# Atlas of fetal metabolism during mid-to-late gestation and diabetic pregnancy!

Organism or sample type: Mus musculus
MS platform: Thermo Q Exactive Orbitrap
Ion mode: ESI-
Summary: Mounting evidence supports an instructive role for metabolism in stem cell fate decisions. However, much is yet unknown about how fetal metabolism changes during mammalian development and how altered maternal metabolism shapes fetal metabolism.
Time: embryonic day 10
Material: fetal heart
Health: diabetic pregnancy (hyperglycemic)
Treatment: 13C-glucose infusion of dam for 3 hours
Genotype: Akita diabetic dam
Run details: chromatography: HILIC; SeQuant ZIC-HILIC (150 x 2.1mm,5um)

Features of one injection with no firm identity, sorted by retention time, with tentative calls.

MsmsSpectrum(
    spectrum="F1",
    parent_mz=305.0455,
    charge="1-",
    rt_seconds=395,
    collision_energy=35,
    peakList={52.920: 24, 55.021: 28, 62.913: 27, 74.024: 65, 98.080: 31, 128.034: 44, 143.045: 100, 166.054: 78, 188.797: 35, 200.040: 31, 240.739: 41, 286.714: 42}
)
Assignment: Tentative composition C10H13N2O7S-. This scan alone may not settle the call.

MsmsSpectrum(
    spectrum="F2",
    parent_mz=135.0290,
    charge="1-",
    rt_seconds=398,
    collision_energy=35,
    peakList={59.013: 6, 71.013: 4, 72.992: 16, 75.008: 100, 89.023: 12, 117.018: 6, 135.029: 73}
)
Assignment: Mass differences fit CH2O2 to 89.023, C2H4O2 to 75.008. No confident formula. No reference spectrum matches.

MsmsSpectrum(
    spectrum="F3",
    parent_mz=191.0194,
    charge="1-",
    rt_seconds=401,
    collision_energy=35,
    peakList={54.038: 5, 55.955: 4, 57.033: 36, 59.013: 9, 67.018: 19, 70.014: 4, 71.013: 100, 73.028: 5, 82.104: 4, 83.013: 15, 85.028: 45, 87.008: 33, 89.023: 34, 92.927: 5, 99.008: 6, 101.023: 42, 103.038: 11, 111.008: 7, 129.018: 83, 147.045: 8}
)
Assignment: Composition C6H7O7-; not identified further.

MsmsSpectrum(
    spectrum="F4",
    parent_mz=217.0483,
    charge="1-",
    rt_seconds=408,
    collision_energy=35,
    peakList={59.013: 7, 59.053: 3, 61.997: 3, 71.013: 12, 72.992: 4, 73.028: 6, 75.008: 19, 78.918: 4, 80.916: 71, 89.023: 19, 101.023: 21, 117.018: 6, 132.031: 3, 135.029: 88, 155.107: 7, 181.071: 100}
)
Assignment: [M+Cl]- of C6H14O6; a weak lead is Mannitol, OCC(O)C(O)C(O)C(O)CO or something close to it.

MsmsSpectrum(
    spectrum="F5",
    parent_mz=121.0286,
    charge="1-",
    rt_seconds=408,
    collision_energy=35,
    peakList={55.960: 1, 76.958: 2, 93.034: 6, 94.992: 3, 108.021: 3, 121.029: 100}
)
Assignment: Mass differences fit CO to 93.034. Fragments with one fitting formula: 108.021 C4H2N3O-. No confident formula. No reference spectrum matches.

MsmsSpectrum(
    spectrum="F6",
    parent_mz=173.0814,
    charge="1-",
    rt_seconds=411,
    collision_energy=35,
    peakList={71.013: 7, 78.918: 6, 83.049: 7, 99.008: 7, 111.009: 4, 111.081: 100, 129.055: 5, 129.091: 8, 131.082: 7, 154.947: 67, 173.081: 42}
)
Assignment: Ion C8H13O4-, likely [M-H]- of C8H14O4; structure open.

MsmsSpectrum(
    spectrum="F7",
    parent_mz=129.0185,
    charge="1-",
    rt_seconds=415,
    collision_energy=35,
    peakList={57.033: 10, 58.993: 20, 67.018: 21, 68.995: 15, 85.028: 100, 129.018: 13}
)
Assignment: Tentative composition C5H5O4-.

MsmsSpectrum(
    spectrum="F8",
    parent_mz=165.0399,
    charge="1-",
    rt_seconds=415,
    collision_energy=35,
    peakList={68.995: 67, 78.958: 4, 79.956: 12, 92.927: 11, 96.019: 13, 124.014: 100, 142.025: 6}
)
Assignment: Composition C5H9O6-; not identified further. This scan alone may not settle the call. Much of the strong signal is not assigned to this ion.

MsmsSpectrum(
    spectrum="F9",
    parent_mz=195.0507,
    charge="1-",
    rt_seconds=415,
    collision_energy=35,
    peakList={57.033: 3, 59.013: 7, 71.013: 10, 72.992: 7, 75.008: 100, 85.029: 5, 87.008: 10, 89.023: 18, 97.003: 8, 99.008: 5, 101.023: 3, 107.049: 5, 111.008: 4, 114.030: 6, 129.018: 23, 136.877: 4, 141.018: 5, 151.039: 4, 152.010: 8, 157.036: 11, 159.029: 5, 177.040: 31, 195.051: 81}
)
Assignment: Composition C6H11O7-; not identified further. This scan alone may not settle the call.

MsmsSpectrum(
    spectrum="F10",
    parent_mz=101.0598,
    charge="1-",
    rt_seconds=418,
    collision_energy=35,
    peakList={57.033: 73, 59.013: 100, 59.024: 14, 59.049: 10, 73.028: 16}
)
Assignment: Mass differences fit C3H6 to 59.013. No confident formula. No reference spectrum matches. The spectrum may be mixed.

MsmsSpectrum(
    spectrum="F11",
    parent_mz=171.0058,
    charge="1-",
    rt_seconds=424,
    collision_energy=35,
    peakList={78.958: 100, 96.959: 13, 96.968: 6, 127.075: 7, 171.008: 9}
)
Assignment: Ion C3H8O6P-, likely [M-H]- of C3H9O6P; structure open.

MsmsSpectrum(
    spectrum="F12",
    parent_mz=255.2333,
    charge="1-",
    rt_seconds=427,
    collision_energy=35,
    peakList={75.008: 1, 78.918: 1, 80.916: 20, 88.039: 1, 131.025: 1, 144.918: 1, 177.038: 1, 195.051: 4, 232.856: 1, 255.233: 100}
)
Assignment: Ion C16H31O2-, likely [M-H]- of C16H32O2; structure open.

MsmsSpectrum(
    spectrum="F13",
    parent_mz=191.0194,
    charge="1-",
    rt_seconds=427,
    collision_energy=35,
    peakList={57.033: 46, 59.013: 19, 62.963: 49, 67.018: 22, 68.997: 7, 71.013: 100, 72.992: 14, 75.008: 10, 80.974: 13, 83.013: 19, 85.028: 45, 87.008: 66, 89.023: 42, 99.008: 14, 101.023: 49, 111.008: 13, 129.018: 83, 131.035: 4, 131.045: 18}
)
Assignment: Composition C6H7O7-; not identified further.

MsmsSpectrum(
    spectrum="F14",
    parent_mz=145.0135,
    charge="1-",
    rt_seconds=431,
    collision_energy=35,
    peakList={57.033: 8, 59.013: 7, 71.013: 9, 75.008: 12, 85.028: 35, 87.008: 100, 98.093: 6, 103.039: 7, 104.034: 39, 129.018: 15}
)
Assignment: Tentative composition C5H5O5-.

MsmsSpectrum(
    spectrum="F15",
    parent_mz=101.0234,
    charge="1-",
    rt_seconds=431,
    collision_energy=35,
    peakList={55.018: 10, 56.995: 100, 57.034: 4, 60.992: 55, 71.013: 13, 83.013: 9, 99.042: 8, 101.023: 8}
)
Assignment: No confident formula. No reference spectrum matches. The spectrum may be mixed.

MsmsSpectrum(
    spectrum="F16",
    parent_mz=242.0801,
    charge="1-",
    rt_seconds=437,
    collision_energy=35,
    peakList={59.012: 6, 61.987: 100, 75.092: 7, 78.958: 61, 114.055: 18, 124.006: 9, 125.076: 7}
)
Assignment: Composition C7H17NO6P-; not identified further. This scan alone may not settle the call.
